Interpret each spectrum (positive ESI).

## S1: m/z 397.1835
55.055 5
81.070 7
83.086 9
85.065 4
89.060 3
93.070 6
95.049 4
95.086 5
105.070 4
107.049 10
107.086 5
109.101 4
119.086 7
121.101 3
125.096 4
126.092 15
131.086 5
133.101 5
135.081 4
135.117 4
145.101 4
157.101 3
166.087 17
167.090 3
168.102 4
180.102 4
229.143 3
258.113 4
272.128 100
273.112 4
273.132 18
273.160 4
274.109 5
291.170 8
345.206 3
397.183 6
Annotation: The ion is C18H30NaO8+. This ion alone may not settle the call. Much of the strong signal is not assigned to this ion. Retention time: 3.6 min.

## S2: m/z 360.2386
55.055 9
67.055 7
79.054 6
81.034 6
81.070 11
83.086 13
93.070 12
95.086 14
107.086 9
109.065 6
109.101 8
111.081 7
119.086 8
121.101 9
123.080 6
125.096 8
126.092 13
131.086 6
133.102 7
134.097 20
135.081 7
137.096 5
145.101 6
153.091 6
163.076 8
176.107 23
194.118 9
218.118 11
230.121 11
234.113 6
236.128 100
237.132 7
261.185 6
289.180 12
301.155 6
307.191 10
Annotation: Tentative composition C18H34NO6+. Much of the strong signal is not assigned to this ion. Retention time: 3.6 min.

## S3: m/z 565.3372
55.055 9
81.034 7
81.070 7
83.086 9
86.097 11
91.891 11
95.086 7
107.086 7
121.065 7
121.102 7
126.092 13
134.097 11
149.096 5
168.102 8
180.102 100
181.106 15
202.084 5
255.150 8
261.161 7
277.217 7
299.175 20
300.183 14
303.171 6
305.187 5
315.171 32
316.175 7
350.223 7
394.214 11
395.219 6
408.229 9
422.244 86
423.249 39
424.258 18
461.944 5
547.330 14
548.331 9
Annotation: Tentative composition C32H45N4O5+. Retention time: 3.6 min.
Annotated peaks: m/z 547.330 C32H43N4O4+ (loss of H2O) | m/z 422.244 C25H32N3O3+ | m/z 408.229 C24H30N3O3+ | m/z 394.214 C23H28N3O3+ | m/z 350.223 C22H28N3O+ | m/z 315.171 C18H23N2O3+ | m/z 305.187 C17H25N2O3+ | m/z 303.171 C17H23N2O3+ | m/z 300.183 C18H24N2O2+• | m/z 299.175 C18H23N2O2+ | m/z 277.217 C18H29O2+ | m/z 261.161 C15H21N2O2+ | m/z 255.150 C16H19N2O+ | m/z 180.102 C10H14NO2+ | m/z 168.102 C9H14NO2+ | m/z 149.096 C10H13O+ | m/z 134.097 C9H12N+ | m/z 126.092 C7H12NO+ | m/z 121.102 C9H13+ | m/z 121.065 C8H9O+ | m/z 107.086 C8H11+ | m/z 95.086 C7H11+ | m/z 86.097 C5H12N+ | m/z 83.086 C6H11+ | m/z 81.070 C6H9+ | m/z 81.034 C5H5O+ | m/z 55.055 C4H7+

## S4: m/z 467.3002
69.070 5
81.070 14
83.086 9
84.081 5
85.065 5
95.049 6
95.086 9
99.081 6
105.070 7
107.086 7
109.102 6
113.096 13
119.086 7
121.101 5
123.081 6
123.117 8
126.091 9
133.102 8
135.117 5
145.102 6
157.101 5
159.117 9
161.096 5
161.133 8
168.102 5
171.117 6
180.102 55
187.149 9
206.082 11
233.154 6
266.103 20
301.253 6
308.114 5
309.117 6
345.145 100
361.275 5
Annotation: The ion is C26H43O7+. This scan alone may not settle the call. Much of the strong signal is not assigned to this ion. Retention time: 3.5 min.

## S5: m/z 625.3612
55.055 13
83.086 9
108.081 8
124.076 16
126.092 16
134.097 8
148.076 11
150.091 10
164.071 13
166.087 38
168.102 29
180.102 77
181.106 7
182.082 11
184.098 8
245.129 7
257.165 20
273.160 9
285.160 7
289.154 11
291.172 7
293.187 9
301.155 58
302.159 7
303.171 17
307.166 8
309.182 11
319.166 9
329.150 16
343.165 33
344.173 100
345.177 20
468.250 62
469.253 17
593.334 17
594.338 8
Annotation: Tentative composition C34H49N4O7+. Retention time: 3.5 min.
Annotated peaks: m/z 593.334 C33H45N4O6+ (loss of CH4O) | m/z 468.250 C26H34N3O5+ | m/z 344.173 C19H24N2O4+• | m/z 343.165 C19H23N2O4+ | m/z 329.150 C18H21N2O4+ | m/z 319.166 C17H23N2O4+ | m/z 309.182 C16H25N2O4+ | m/z 307.166 C16H23N2O4+ | m/z 303.171 C17H23N2O3+ | m/z 301.155 C17H21N2O3+ | m/z 293.187 C16H25N2O3+ | m/z 291.172 C16H23N2O3+ | m/z 289.154 C16H21N2O3+ | m/z 285.160 C17H21N2O2+ | m/z 273.160 C16H21N2O2+ | m/z 257.165 C16H21N2O+ | m/z 245.129 C14H17N2O2+ | m/z 184.098 C9H14NO3+ | m/z 182.082 C9H12NO3+ | m/z 180.102 C10H14NO2+ | m/z 168.102 C9H14NO2+ | m/z 166.087 C9H12NO2+ | m/z 164.071 C9H10NO2+ | m/z 150.091 C9H12NO+ | m/z 148.076 C9H10NO+ | m/z 134.097 C9H12N+ | m/z 126.092 C7H12NO+ | m/z 124.076 C7H10NO+ | m/z 108.081 C7H10N+ | m/z 83.086 C6H11+ | m/z 55.055 C4H7+

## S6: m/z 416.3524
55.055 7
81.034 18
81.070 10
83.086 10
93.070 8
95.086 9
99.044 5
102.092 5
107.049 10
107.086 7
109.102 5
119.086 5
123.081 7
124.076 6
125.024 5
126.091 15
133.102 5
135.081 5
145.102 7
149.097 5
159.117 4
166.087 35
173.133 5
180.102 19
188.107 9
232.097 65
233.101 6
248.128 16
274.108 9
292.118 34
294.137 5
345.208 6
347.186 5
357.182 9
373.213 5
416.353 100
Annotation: Low-mass fragments fit 173.133 C13H17+, 159.117 C12H15+, 149.097 C10H13O+, 145.102 C11H13+, 135.081 C9H11O+, 133.102 C10H13+, 126.091 C7H12NO+, 125.024 C6H5O3+, 124.076 C7H10NO+, 123.081 C8H11O+, 119.086 C9H11+, 109.102 C8H13+, 107.086 C8H11+, 107.049 C7H7O+, 102.092 C5H12NO+, 99.044 C5H7O2+, 95.086 C7H11+, 93.070 C7H9+, 83.086 C6H11+, 81.070 C6H9+, 81.034 C5H5O+, 55.055 C4H7+. No formula scored well. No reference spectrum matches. Retention time: 3.6 min.

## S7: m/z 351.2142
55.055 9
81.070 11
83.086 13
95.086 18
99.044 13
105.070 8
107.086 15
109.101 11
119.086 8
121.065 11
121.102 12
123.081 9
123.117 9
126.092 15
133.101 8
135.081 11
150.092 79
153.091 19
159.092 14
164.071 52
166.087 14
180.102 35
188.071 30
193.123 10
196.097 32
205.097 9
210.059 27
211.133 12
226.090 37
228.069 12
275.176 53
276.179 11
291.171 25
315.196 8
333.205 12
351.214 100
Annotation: Tentative composition C18H32NaO5+. This scan alone may not settle the call. Much of the strong signal is not assigned to this ion. Retention time: 3.6 min.

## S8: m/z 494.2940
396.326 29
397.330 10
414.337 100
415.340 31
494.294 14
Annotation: Likely formula C27H43NO5S ([M+H]+, ion C27H44NO5S+). Retention time: 3.6 min.
Annotated peaks: m/z 494.294 C27H44NO5S+ (precursor) | m/z 414.337 C27H44NO2+ (loss of SO3) | m/z 396.326 C27H42NO+ (loss of H2O4S)

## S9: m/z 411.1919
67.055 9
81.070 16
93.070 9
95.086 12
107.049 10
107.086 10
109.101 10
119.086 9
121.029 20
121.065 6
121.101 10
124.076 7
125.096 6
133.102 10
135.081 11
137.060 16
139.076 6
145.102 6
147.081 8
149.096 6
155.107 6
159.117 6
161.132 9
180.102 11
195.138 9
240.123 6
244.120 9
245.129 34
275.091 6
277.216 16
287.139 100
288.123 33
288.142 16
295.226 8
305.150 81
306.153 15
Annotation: Formula candidates: C23H27N2O5+ 0.71. Top candidate: [M+H]+ of C23H26N2O5. Assuming C23H27N2O5+: peaks explained: 305.150 C16H21N2O4+, 288.123 C16H18NO4+, 287.139 C16H19N2O3+, 275.091 C15H15O5+, 245.129 C14H17N2O2+, 240.123 C12H18NO4+, 195.138 C12H19O2+, 180.102 C10H14NO2+, 161.132 C12H17+, 159.117 C12H15+, 155.107 C9H15O2+, 149.096 C10H13O+, 147.081 C10H11O+, 145.102 C11H13+, 139.076 C8H11O2+, 137.060 C8H9O2+, 135.081 C9H11O+, 133.102 C10H13+, 125.096 C8H13O+, 124.076 C7H10NO+, 121.101 C9H13+, 121.065 C8H9O+, 121.029 C7H5O2+, 119.086 C9H11+, 109.101 C8H13+, 107.086 C8H11+, 107.049 C7H7O+, 95.086 C7H11+, 93.070 C7H9+, 81.070 C6H9+, 67.055 C5H7+. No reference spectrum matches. Retention time: 3.6 min.

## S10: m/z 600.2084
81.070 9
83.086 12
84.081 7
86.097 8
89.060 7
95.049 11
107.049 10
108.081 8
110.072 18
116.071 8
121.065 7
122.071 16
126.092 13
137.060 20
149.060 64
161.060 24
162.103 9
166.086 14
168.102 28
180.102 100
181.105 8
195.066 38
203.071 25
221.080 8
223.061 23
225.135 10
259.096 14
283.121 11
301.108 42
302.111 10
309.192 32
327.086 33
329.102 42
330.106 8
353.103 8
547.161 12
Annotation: Tentative composition C30H34NO12+. This scan alone may not settle the call. Retention time: 3.6 min.
Annotated peaks: m/z 547.161 C30H27O10+ (loss of 2 H2O + NH3) | m/z 353.103 C20H17O6+ | m/z 329.102 C18H17O6+ | m/z 327.086 C18H15O6+ | m/z 301.108 C17H17O5+ | m/z 283.121 C17H17NO3+• | m/z 259.096 C15H15O4+ | m/z 223.061 C11H11O5+ | m/z 221.080 C12H13O4+ | m/z 203.071 C12H11O3+ | m/z 195.066 C10H11O4+ | m/z 180.102 C10H14NO2+ | m/z 168.102 C9H14NO2+ | m/z 166.086 C9H12NO2+ | m/z 161.060 C10H9O2+ | m/z 149.060 C9H9O2+ | m/z 137.060 C8H9O2+ | m/z 121.065 C8H9O+ | m/z 107.049 C7H7O+ | m/z 95.049 C6H7O+ | m/z 89.060 C4H9O2+ | m/z 83.086 C6H11+ | m/z 81.070 C6H9+

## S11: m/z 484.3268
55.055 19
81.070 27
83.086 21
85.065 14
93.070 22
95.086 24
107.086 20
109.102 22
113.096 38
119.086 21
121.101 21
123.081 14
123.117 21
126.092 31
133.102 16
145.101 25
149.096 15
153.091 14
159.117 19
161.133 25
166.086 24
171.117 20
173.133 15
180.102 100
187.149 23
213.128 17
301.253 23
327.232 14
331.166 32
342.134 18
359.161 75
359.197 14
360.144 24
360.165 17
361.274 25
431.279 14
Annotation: Tentative composition C26H46NO7+. This scan alone may not settle the call. Retention time: 3.5 min.
Annotated peaks: m/z 431.279 C26H39O5+ (loss of 2 H2O + NH3) | m/z 361.274 C23H37O3+ | m/z 301.253 C21H33O+ | m/z 213.128 C15H17O+ | m/z 187.149 C14H19+ | m/z 180.102 C10H14NO2+ | m/z 173.133 C13H17+ | m/z 171.117 C13H15+ | m/z 166.086 C9H12NO2+ | m/z 161.133 C12H17+ | m/z 159.117 C12H15+ | m/z 153.091 C9H13O2+ | m/z 149.096 C10H13O+ | m/z 145.101 C11H13+ | m/z 133.102 C10H13+ | m/z 123.117 C9H15+ | m/z 123.081 C8H11O+ | m/z 121.101 C9H13+ | m/z 119.086 C9H11+ | m/z 113.096 C7H13O+ | m/z 109.102 C8H13+ | m/z 107.086 C8H11+ | m/z 95.086 C7H11+ | m/z 93.070 C7H9+ | m/z 85.065 C5H9O+ | m/z 83.086 C6H11+ | m/z 81.070 C6H9+ | m/z 55.055 C4H7+

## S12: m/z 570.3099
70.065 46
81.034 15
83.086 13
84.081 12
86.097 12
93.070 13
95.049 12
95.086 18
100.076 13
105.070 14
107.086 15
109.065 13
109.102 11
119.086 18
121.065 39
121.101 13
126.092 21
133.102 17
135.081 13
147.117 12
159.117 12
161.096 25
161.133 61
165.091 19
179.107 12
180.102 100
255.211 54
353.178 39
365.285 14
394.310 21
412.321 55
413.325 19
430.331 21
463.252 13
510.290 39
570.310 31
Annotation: Likely formula C29H47NO8S ([M+H]+, ion C29H48NO8S+). Class: Steroids and steroid derivatives. Retention time: 3.5 min.
Annotated peaks: m/z 570.310 C29H48NO8S+ (precursor) | m/z 510.290 C27H44NO6S+ (loss of C2H4O2) | m/z 463.252 C26H39O5S+ | m/z 430.331 C27H44NO3+ | m/z 412.321 C27H42NO2+ | m/z 394.310 C27H40NO+ | m/z 365.285 C26H37O+ | m/z 353.178 C19H29O4S+ | m/z 255.211 C19H27+ | m/z 180.102 C10H14NO2+ | m/z 179.107 C11H15O2+ | m/z 165.091 C10H13O2+ | m/z 161.133 C12H17+ | m/z 161.096 C11H13O+ | m/z 159.117 C12H15+ | m/z 147.117 C11H15+ | m/z 135.081 C9H11O+ | m/z 133.102 C10H13+ | m/z 126.092 C7H12NO+ | m/z 121.101 C9H13+ | m/z 121.065 C8H9O+ | m/z 119.086 C9H11+ | m/z 109.102 C8H13+ | m/z 109.065 C7H9O+ | m/z 107.086 C8H11+ | m/z 105.070 C8H9+ | m/z 100.076 C5H10NO+ | m/z 95.086 C7H11+ | m/z 95.049 C6H7O+ | m/z 93.070 C7H9+ | m/z 86.097 C5H12N+ | m/z 84.081 C5H10N+ | m/z 83.086 C6H11+ | m/z 81.034 C5H5O+ | m/z 70.065 C4H8N+

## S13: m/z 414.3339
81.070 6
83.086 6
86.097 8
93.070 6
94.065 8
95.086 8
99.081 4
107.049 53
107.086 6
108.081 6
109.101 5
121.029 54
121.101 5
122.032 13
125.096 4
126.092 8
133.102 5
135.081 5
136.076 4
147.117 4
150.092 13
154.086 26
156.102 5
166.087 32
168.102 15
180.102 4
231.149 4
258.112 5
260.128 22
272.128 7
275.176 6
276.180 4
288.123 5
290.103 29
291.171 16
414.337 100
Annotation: Low-mass fragments fit 156.102 C8H14NO2+, 154.086 C8H12NO2+, 150.092 C9H12NO+, 147.117 C11H15+, 136.076 C8H10NO+, 135.081 C9H11O+, 133.102 C10H13+, 126.092 C7H12NO+, 125.096 C8H13O+, 121.101 C9H13+, 109.101 C8H13+, 108.081 C7H10N+, 107.086 C8H11+, 107.049 C7H7O+, 99.081 C6H11O+, 95.086 C7H11+, 94.065 C6H8N+, 93.070 C7H9+, 86.097 C5H12N+, 83.086 C6H11+, 81.070 C6H9+. Possible markers: 86.097 (leucine or isoleucine immonium). No formula scored well. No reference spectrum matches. Retention time: 3.5 min.

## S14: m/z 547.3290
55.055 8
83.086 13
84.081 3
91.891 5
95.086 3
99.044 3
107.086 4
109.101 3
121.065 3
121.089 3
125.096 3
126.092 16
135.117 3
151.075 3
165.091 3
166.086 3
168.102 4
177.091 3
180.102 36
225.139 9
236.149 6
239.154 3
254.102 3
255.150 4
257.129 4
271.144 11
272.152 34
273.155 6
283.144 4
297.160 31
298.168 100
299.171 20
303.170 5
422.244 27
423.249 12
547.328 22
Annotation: Tentative composition C32H43N4O4+. This scan alone may not settle the call. Retention time: 3.6 min.
Annotated peaks: m/z 547.328 C32H43N4O4+ (precursor) | m/z 422.244 C25H32N3O3+ | m/z 303.170 C17H23N2O3+ | m/z 298.168 C18H22N2O2+• | m/z 297.160 C18H21N2O2+ | m/z 272.152 C16H20N2O2+• | m/z 271.144 C16H19N2O2+ | m/z 255.150 C16H19N2O+ | m/z 225.139 C15H17N2+ | m/z 180.102 C10H14NO2+ | m/z 168.102 C9H14NO2+ | m/z 126.092 C7H12NO+ | m/z 83.086 C6H11+ | m/z 55.055 C4H7+

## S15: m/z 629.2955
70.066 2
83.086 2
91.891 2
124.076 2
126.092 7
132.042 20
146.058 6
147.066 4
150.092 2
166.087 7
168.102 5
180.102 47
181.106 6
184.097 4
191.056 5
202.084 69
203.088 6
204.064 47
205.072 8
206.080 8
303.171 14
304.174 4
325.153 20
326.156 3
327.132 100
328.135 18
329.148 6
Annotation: Tentative composition C33H42N4NaO7+. Retention time: 3.6 min.
Annotated peaks: m/z 329.148 C16H22N2NaO4+ | m/z 327.132 C16H20N2NaO4+ | m/z 325.153 C17H22N2NaO3+ | m/z 303.171 C17H23N2O3+ | m/z 206.080 C9H13NNaO3+ | m/z 205.072 C9H9N4O2+ | m/z 204.064 C9H11NNaO3+ | m/z 202.084 C10H13NNaO2+ | m/z 180.102 C10H14NO2+ | m/z 168.102 C9H14NO2+ | m/z 166.087 C9H12NO2+ | m/z 147.066 C6H11O4+ | m/z 146.058 C7H9NNaO+ | m/z 132.042 C6H7NNaO+ | m/z 126.092 C7H12NO+

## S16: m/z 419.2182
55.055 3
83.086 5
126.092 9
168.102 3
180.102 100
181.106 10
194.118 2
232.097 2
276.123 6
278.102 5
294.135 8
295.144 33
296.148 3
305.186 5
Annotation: Low-mass fragments fit 126.092 C7H12NO+, 83.086 C6H11+. No formula scored well. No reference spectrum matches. Retention time: 3.5 min.

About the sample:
Organism: Homo sapiens
Mass spectrometer: Q Exactive
Study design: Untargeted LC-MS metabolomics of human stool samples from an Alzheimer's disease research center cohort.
Material: stool
Dataset: U19 Stanford ADRC Samples
